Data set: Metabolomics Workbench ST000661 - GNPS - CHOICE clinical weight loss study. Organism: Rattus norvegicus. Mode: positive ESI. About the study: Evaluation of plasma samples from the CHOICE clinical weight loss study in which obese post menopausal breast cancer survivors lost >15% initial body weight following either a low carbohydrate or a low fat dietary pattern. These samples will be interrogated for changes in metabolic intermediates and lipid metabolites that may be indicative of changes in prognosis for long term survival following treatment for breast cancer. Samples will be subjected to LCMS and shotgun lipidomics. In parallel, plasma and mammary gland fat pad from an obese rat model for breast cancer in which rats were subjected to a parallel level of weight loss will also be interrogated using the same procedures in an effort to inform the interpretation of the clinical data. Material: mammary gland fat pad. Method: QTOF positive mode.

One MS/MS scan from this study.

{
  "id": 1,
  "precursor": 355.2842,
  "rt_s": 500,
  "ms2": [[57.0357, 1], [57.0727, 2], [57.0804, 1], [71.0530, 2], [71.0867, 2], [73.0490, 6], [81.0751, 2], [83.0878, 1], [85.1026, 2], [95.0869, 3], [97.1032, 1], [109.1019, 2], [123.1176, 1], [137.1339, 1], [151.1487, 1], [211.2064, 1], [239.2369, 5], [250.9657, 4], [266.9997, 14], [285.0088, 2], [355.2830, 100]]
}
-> Reads as siloxane background ion.
